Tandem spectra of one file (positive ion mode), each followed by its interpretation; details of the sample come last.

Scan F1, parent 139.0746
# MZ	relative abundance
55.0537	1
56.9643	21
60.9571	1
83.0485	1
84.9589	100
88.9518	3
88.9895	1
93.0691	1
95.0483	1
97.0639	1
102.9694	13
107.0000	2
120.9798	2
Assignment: Best ion formula, uncertain: C8H11O2+. Much of the strong signal is not assigned to this ion. tR 1.4 min.

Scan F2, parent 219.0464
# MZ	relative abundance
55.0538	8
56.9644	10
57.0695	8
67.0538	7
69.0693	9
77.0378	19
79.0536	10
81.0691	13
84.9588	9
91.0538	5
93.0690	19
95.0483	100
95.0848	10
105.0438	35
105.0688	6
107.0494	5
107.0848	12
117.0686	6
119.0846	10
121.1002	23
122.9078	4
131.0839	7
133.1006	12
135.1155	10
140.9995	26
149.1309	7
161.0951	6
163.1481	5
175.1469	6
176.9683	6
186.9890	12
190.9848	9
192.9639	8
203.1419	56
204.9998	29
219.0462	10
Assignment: Best structure, with high confidence: Diphenylsulfone, O=S(=O)(c1ccccc1)c1ccccc1 (C12H10O2S, [M+H]+). tR 1.5 min.

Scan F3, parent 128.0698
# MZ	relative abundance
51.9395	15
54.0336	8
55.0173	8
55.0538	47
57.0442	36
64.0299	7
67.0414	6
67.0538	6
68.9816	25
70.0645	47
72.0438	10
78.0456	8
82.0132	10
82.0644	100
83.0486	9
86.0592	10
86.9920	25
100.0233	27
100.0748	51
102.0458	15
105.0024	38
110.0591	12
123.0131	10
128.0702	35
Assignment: Precursor loses H2O to 110.0591, CO to 100.0748, CH2O2 to 82.0644. Tentative formulas, best first: C6H10NO2+ (score 0.78, explains 56%). The first would be C6H9NO2 as [M+H]+. If C6H10NO2+: main product ions: 110.0591 C6H8NO+, 100.0748 C5H10NO+, 86.0592 C4H8NO+, 83.0486 C5H7O+, 82.0644 C5H8N+, 72.0438 C3H6NO+, 70.0645 C4H8N+, 67.0538 C5H7+, 55.0538 C4H7+, 55.0173 C3H3O+, 54.0336 C3H4N+. tR 1.5 min.

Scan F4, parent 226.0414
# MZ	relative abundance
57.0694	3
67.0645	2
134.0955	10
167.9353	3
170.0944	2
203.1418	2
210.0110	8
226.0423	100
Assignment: Unassigned. tR 1.3 min.

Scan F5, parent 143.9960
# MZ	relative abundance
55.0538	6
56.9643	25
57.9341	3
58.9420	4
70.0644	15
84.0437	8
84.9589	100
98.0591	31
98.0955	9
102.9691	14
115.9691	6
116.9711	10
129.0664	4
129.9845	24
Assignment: No annotation. tR 1.4 min.

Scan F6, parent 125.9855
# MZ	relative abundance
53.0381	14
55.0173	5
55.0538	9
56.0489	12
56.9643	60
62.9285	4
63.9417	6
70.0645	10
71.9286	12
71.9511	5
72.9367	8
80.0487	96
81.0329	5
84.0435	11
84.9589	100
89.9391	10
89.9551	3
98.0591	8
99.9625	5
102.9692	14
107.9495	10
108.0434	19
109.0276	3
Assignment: Unknown. tR 1.4 min.

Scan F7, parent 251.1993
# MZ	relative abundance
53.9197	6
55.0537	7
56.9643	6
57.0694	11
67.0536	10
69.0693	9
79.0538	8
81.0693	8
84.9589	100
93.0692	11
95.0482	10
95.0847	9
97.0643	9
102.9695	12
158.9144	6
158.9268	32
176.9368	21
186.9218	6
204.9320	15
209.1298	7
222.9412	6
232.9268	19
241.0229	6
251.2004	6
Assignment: Best ion formula, uncertain: C16H27O2+. This spectrum alone may not be enough to confirm it. Much of the strong signal is not assigned to this ion. tR 1.5 min.

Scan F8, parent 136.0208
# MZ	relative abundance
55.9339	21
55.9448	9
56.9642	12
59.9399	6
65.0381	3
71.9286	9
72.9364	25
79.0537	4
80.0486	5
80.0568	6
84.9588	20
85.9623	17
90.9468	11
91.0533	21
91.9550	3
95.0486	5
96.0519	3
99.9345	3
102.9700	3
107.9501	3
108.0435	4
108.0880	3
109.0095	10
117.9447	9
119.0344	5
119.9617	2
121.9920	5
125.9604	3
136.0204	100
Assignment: Best ion formula, uncertain: C7H6NS+. This spectrum alone may not be enough to confirm it. tR 1.4 min.

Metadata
Instrument: Orbitrap Fusion Lumos
Method: C18 HSS T3, positive mode
Run type: blank
Project: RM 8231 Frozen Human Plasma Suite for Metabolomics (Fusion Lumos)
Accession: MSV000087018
